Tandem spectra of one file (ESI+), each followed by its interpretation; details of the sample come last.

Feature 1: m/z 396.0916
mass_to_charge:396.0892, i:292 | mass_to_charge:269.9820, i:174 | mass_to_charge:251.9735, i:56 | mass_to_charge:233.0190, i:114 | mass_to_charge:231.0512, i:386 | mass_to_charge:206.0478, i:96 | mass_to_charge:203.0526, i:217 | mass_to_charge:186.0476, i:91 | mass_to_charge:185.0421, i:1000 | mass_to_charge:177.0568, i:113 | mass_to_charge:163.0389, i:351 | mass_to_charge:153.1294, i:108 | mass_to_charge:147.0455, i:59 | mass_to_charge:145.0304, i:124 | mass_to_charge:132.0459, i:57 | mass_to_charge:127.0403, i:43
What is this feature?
Best ion formula, uncertain: C15H19NNaO10+. This scan alone may not settle the call. Observed at 1.6 min.
Fragment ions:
- 163.0389: C9H7O3+
- 177.0568: C13H7N+•
- 185.0421: C6H10NaO5+
- 203.0526: C6H12NaO6+
- 231.0512: C9H11O7+
- 396.0892: precursor
Candidates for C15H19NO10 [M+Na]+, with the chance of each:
- DIMBOA + O-Hex, COc1ccc2c(c1)OC(OC1OC(CO)C(O)C(O)C1O)C(=O)N2O: 39%
- none of these: 61%

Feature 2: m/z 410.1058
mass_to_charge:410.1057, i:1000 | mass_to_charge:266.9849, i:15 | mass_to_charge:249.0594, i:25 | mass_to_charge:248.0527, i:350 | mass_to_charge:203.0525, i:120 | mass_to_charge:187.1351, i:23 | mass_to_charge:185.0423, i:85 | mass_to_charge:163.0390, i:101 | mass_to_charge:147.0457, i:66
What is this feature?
Best ion formula, uncertain: C16H21NNaO10+. Possibly formed in the source. Observed at 1.6 min.
Fragment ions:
- 163.0390: C9H7O3+
- 185.0423: C6H10NaO5+
- 203.0525: C6H12NaO6+
- 248.0527: C10H11NNaO5+
- 249.0594: C7H14NaO8+
- 410.1057: precursor

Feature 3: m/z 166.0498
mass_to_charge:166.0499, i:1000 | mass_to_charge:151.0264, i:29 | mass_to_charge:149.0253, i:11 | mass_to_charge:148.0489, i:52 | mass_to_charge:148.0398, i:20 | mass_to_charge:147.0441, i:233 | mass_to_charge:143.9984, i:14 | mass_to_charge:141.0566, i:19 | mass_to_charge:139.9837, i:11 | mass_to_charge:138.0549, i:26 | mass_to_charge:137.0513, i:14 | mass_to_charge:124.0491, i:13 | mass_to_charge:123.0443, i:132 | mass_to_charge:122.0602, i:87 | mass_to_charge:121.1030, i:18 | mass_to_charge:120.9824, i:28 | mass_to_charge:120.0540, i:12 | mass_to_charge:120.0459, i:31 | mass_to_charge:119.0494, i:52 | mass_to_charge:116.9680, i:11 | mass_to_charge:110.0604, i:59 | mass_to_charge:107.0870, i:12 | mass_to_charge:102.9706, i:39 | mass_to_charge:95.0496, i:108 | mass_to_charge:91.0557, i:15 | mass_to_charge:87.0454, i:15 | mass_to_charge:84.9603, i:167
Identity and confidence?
Composition C8H8NO3+; not identified further. Possibly formed in the source. Observed at 1.6 min.

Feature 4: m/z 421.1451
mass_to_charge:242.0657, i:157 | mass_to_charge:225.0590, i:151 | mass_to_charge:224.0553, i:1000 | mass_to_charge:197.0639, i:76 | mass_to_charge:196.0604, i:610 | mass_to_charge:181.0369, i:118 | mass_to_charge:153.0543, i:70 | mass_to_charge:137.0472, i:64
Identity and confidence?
[M+NH4]+ of C16H21NO11; probably COc1ccc2c(c1OC)OC(OC1OC(CO)C(O)C(O)C1O)C(=O)N2O or a near isomer. Likely class: Organooxygen compounds. Observed at 1.6 min.
Fragment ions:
- 153.0543: C8H9O3+
- 181.0369: C8H7NO4+•
- 196.0604: C9H10NO4+
- 224.0553: C10H10NO5+
- 242.0657: C10H12NO6+
Candidates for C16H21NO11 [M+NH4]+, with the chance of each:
- COc1ccc2c(c1OC)OC(OC1OC(CO)C(O)C(O)C1O)C(=O)N2O: 72%
- none of these: 28%

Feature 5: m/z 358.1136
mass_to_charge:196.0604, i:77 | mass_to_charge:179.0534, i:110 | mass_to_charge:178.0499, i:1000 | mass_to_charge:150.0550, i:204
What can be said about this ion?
[M+H]+ of C15H19NO9; probably HMBOA + O-Hex, COc1ccc2c(c1)OC(OC1OC(CO)C(O)C(O)C1O)C(=O)N2 or a near isomer. Observed at 1.6 min.
Fragment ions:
- 150.0550: C8H8NO2+
- 178.0499: C9H8NO3+
- 196.0604: C9H10NO4+
Candidates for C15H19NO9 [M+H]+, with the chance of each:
- HMBOA + O-Hex, COc1ccc2c(c1)OC(OC1OC(CO)C(O)C(O)C1O)C(=O)N2: 75%
- COc1ccc2c(c1)OC(C1OC(CO)C(O)C(O)C1O)C(=O)N2O: 3%
- none of these: 22%

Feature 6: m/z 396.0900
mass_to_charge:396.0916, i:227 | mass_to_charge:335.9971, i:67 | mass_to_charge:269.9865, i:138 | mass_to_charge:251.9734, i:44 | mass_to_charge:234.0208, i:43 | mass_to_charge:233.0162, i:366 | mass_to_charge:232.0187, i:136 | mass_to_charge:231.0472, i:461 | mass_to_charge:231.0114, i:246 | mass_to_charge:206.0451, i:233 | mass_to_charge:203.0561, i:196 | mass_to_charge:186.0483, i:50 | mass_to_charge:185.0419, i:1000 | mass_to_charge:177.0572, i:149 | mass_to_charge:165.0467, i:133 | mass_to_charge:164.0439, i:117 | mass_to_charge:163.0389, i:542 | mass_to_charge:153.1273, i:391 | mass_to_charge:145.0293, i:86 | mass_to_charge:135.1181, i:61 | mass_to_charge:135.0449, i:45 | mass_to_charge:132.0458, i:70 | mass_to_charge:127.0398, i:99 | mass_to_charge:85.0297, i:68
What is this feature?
[M+Na]+ of C15H19NO10; probably DIMBOA + O-Hex, COc1ccc2c(c1)OC(OC1OC(CO)C(O)C(O)C1O)C(=O)N2O or a near isomer. This scan alone may not settle the call. Observed at 1.7 min.
Fragment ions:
- 127.0398: C6H7O3+
- 135.0449: C8H7O2+
- 145.0293: C9H5O2+
- 153.1273: C10H17O+
- 163.0389: C9H7O3+
- 177.0572: C13H7N+•
- 185.0419: C6H10NaO5+
- 203.0561: C8H11O6+
- 206.0451: C10H8NO4+
- 231.0114: C6H8NaO8+
- 231.0472: C7H12NaO7+
- 233.0162: C7H7NO8+•
- 269.9865: C7H5NNaO9+
- 396.0916: precursor
Candidates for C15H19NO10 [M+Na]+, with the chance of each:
- DIMBOA + O-Hex, COc1ccc2c(c1)OC(OC1OC(CO)C(O)C(O)C1O)C(=O)N2O: 77%
- none of these: 23%

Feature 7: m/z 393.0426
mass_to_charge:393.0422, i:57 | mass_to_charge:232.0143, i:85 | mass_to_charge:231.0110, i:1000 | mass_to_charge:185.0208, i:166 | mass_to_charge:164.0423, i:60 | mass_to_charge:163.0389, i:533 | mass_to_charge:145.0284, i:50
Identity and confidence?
[M+Na]+ of C15H14O11; best candidate, uncertain: 2-O-Caffeoylhydroxycitric acid, O=C(O)CC(O)(C(=O)O)C(OC(=O)C=Cc1ccc(O)c(O)c1)C(=O)O. Observed at 1.7 min.
Fragment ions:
- 145.0284: C9H5O2+
- 163.0389: C9H7O3+
- 185.0208: C9H6NaO3+
- 231.0110: C6H8NaO8+
- 393.0422: precursor
Candidates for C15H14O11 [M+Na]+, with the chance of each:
- 2-O-Caffeoylhydroxycitric acid, O=C(O)CC(O)(C(=O)O)C(OC(=O)C=Cc1ccc(O)c(O)c1)C(=O)O: 59%
- none of these: 41%

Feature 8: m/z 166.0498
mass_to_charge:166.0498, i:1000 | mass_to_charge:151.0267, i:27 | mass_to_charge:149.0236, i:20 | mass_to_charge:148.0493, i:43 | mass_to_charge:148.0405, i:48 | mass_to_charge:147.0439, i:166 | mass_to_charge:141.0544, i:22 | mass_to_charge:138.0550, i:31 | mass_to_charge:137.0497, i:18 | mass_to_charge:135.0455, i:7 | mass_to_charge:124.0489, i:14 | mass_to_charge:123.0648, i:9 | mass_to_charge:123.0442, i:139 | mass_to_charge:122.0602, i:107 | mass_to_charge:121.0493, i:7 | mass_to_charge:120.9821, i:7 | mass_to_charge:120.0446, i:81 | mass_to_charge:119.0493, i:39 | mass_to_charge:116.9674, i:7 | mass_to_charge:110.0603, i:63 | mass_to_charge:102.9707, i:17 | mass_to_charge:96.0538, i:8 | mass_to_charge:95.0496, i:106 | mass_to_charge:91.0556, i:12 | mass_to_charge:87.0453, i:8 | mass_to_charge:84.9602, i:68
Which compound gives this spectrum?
Composition C8H8NO3+; not identified further. Possibly formed in the source. Observed at 1.7 min.
Fragment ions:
- 95.0496: C6H7O+ (C2HNO2 lost)
- 110.0603: C6H8NO+ (C2O2 lost)
- 120.0446: C7H6NO+ (CH2O2 lost)
- 122.0602: C7H8NO+ (CO2 lost)
- 123.0442: C7H7O2+ (HNCO lost)
- 138.0550: C7H8NO2+ (CO lost)
- 149.0236: C8H5O3+ (NH3 lost)
- 151.0267: C7H5NO3+•
- 166.0498: precursor

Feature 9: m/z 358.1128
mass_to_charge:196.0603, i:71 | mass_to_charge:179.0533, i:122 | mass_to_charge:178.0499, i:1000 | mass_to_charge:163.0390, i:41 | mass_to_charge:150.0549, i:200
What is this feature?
[M+H]+ of C15H19NO9; probably HMBOA + O-Hex, COc1ccc2c(c1)OC(OC1OC(CO)C(O)C(O)C1O)C(=O)N2 or a near isomer. Observed at 1.7 min.
Fragment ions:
- 150.0549: C8H8NO2+
- 163.0390: C9H7O3+
- 178.0499: C9H8NO3+
- 196.0603: C9H10NO4+
Candidates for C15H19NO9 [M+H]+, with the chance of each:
- HMBOA + O-Hex, COc1ccc2c(c1)OC(OC1OC(CO)C(O)C(O)C1O)C(=O)N2: 75%
- COc1ccc2c(c1)OC(C1OC(CO)C(O)C(O)C1O)C(=O)N2O: 3%
- none of these: 22%

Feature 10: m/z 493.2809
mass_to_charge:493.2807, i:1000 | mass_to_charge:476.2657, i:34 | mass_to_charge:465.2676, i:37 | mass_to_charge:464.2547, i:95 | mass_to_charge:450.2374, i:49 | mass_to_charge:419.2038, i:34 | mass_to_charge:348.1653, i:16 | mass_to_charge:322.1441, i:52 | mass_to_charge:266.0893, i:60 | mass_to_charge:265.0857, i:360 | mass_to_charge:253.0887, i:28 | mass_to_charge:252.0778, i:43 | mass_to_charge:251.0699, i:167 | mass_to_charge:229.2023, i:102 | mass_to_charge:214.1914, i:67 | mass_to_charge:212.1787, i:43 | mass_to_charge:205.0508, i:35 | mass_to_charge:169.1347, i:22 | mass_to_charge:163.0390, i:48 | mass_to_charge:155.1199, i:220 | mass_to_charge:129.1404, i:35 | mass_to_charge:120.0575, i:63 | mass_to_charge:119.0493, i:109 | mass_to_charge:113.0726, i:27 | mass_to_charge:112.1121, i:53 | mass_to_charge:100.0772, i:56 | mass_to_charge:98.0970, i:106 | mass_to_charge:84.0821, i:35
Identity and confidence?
Tentatively O=C1C2c3cc(ccc3OC2c2ccc(O)cc2)C2CC(O)=NCCCN1CCCCNCCCN2 or a related isomer (C28H36N4O4, [M+H]+). Likely class: 2-arylbenzofuran flavonoids. Observed at 1.8 min.
Fragment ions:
- 98.0970: C6H12N+
- 112.1121: C7H14N+
- 119.0493: C8H7O+
- 120.0575: C8H8O+•
- 163.0390: C9H7O3+
- 169.1347: C9H17N2O+
- 214.1914: C11H24N3O+
- 229.2023: C11H25N4O+
- 251.0699: C16H11O3+
- 252.0778: C14H10N3O2+
- 265.0857: C17H13O3+
- 322.1441: C20H20NO3+
- 450.2374: C26H32N3O4+ (C2H5N lost)
- 464.2547: C27H34N3O4+ (CH3N lost)
- 493.2807: precursor
Candidates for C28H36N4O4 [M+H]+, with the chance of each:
- O=C1C2c3cc(ccc3OC2c2ccc(O)cc2)C2CC(O)=NCCCN1CCCCNCCCN2: 35%
- O=C1CC2NCCCNCCCCN(CCCN1)C(=O)C=Cc1ccc(O)c(c1)Oc1ccc2cc1: 12%
- O=C1CC2NCCCNCCCCN(CCCN1)C(=O)C1c3c(cccc32)OC1c1ccc(O)cc1: 11%
- O=C1CC2NCCCCNCCCN(CCCN1)C(=O)C1c3cc2ccc3OC1c1ccc(O)cc1: 6%
- none of these: 36%

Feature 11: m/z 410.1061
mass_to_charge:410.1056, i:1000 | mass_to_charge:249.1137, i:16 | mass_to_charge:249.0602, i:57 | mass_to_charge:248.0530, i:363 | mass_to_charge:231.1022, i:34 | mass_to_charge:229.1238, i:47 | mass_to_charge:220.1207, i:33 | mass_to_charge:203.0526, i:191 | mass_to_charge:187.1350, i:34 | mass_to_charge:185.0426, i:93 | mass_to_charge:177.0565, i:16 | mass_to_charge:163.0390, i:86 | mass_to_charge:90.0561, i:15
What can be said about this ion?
Best ion formula, uncertain: C16H21NNaO10+. Possibly formed in the source. Observed at 1.8 min.
Fragment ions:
- 163.0390: C9H7O3+
- 185.0426: C6H10NaO5+
- 203.0526: C6H12NaO6+
- 231.1022: C14H15O3+
- 248.0530: C10H11NNaO5+
- 249.0602: C9H13O8+
- 410.1056: precursor

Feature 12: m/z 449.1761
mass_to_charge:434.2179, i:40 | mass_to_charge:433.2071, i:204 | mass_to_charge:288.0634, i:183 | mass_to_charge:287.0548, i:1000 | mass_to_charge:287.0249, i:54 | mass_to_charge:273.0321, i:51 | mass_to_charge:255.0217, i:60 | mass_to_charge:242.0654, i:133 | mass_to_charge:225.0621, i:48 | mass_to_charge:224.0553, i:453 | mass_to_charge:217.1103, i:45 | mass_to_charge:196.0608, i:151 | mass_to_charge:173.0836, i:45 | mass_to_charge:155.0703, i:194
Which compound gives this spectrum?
Best ion formula, uncertain: C18H29N2O11+. Observed at 1.8 min.
Fragment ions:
- 155.0703: C8H11O3+
- 196.0608: C9H10NO4+
- 224.0553: C10H10NO5+
- 242.0654: C10H12NO6+
- 287.0548: C15H11O6+
- 288.0634: C15H12O6+•

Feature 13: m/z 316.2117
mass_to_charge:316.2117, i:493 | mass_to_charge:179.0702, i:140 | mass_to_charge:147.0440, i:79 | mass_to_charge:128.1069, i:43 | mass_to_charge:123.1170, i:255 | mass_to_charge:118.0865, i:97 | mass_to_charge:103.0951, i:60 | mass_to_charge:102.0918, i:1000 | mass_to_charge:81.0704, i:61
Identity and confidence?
Ion C16H30NO5+, likely [M+H]+ of C16H29NO5; structure open. Likely class: Fatty Acyls. Observed at 1.8 min.
Fragment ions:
- 81.0704: C6H9+
- 102.0918: C5H12NO+
- 118.0865: C5H12NO2+
- 123.1170: C9H15+
- 128.1069: C7H14NO+
- 147.0440: C9H7O2+
- 316.2117: precursor
Candidates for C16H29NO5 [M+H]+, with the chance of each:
- COC(=O)CCC(=O)OCCN1C(C)(C)CC(O)CC1(C)C: 11%
- CC1(C)CC(OC(=O)CCCC(=O)O)CC(C)(C)N1CCO (in silico): 3%
- COC(=O)CCC(=O)OC1CC(C)(C)N(CCO)C(C)(C)C1 (in silico): 3%
- none of these: 83%

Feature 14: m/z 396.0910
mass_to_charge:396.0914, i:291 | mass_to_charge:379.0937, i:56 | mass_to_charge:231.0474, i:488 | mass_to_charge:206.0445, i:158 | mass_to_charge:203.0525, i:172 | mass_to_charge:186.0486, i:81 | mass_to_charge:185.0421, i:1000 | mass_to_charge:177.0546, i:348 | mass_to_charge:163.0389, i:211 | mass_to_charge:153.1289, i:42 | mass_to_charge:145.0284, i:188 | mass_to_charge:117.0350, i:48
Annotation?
[M+Na]+ of C15H19NO10; probably DIMBOA + O-Hex, COc1ccc2c(c1)OC(OC1OC(CO)C(O)C(O)C1O)C(=O)N2O or a near isomer. This scan alone may not settle the call. Observed at 1.8 min.
Fragment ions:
- 145.0284: C9H5O2+
- 163.0389: C9H7O3+
- 177.0546: C10H9O3+
- 185.0421: C6H10NaO5+
- 203.0525: C6H12NaO6+
- 206.0445: C10H8NO4+
- 231.0474: C7H12NaO7+
- 396.0914: precursor
Candidates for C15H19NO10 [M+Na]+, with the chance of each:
- DIMBOA + O-Hex, COc1ccc2c(c1)OC(OC1OC(CO)C(O)C(O)C1O)C(=O)N2O: 77%
- none of these: 23%

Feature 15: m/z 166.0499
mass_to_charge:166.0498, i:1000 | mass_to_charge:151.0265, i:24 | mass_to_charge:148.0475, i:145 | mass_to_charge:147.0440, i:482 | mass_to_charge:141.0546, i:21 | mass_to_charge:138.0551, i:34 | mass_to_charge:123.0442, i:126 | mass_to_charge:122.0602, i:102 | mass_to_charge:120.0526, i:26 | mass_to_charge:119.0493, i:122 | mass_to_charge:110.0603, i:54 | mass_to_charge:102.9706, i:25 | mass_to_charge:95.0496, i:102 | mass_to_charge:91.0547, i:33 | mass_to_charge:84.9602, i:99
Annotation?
Composition C8H8NO3+; not identified further. Possibly formed in the source. Observed at 1.8 min.

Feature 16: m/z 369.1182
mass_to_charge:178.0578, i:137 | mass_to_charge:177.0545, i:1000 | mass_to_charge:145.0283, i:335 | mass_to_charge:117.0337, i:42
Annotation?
[M+H]+ of C17H20O9; best candidate, uncertain: 3-O-Feruloylquinic acid, COc1cc(C=CC(=O)OC2CC(O)(C(=O)O)CC(O)C2O)ccc1O. Likely class: Organooxygen compounds. Observed at 1.8 min.
Fragment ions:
- 117.0337: C8H5O+
- 145.0283: C9H5O2+
- 177.0545: C10H9O3+
Candidates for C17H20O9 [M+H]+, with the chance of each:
- 3-O-Feruloylquinic acid, COc1cc(C=CC(=O)OC2CC(O)(C(=O)O)CC(O)C2O)ccc1O: 68%
- COc1ccc(C=CC(=O)OC2CC(O)(C(=O)O)CC(O)C2O)cc1O: 8%
- 4-Feruloylquinic acid, COc1cc(C=CC(=O)OC2C(O)CC(O)(C(=O)O)CC2O)ccc1O: 4%
- none of these: 20%

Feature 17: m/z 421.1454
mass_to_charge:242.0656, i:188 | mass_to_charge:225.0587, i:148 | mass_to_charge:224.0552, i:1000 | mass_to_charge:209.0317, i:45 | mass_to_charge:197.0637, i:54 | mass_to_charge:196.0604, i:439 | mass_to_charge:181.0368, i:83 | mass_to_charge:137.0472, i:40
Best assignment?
[M+NH4]+ of C16H21NO11; probably COc1ccc2c(c1OC)OC(OC1OC(CO)C(O)C(O)C1O)C(=O)N2O or a near isomer. Likely class: Organooxygen compounds. Observed at 1.8 min.
Fragment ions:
- 196.0604: C9H10NO4+
- 224.0552: C10H10NO5+
- 242.0656: C10H12NO6+
Candidates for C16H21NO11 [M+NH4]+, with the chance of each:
- COc1ccc2c(c1OC)OC(OC1OC(CO)C(O)C(O)C1O)C(=O)N2O: 72%
- none of these: 28%

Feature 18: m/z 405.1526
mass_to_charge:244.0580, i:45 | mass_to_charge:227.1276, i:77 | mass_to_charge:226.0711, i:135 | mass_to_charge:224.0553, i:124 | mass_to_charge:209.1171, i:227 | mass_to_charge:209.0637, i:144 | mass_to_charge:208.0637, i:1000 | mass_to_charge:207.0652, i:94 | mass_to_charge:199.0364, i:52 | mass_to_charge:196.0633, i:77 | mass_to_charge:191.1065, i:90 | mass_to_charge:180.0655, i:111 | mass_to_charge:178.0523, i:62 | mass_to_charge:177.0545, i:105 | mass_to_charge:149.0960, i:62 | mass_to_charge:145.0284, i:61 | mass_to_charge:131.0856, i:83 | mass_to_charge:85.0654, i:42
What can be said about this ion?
Best ion formula, uncertain: C16H25N2O10+. Observed at 1.8 min.
Fragment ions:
- 85.0654: C5H9O+
- 131.0856: C10H11+
- 145.0284: C9H5O2+
- 149.0960: C10H13O+
- 177.0545: C10H9O3+
- 180.0655: C9H10NO3+
- 191.1065: C12H15O2+
- 207.0652: C11H11O4+
- 208.0637: C13H8N2O+•
- 209.1171: C12H17O3+
- 224.0553: C10H10NO5+
- 226.0711: C10H12NO5+
- 227.1276: C12H19O4+
Candidates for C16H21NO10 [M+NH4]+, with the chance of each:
- COc1ccc2c(c1OC)OC(OC1OC(CO)C(O)C(O)C1O)C(=O)N2: 38%
- CON1C(=O)C(OC2OC(CO)C(O)C(O)C2O)Oc2cc(CO)ccc21: 5%
- none of these: 57%

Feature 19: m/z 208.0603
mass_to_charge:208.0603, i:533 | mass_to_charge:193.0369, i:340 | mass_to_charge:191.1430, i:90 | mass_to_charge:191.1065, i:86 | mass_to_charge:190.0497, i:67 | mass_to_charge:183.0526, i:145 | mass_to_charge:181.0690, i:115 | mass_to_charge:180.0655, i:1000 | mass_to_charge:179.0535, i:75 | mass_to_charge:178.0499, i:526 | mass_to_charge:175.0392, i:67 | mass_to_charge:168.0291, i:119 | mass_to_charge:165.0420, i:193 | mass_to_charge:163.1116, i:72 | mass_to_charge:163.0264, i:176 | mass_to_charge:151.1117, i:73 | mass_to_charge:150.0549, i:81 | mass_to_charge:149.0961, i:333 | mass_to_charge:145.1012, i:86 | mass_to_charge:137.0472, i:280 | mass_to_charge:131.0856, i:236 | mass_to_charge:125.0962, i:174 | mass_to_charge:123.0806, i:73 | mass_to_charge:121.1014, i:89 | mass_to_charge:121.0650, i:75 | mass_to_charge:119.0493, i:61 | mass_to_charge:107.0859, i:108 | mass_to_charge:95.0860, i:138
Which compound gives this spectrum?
Ion C10H10NO4+, likely [M+H]+ of C10H9NO4; structure open. Observed at 1.8 min.
Fragment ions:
- 119.0493: C8H7O+ (C2H3NO3 lost)
- 121.0650: C8H9O+ (C2HNO3 lost)
- 137.0472: C7H7NO2+•
- 150.0549: C8H8NO2+ (C2H2O2 lost)
- 163.0264: C8H5NO3+•
- 165.0420: C8H7NO3+•
- 168.0291: C7H6NO4+ (C3H4 lost)
- 178.0499: C9H8NO3+ (CH2O lost)
- 180.0655: C9H10NO3+ (CO lost)
- 183.0526: C8H9NO4+•
- 190.0497: C10H8NO3+ (H2O lost)
- 193.0369: C9H7NO4+•
- 208.0603: precursor

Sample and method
Organism: Zea mays
Acquired on: Q-Exactive
Run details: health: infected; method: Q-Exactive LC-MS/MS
Title: 3D-Maize I
Repository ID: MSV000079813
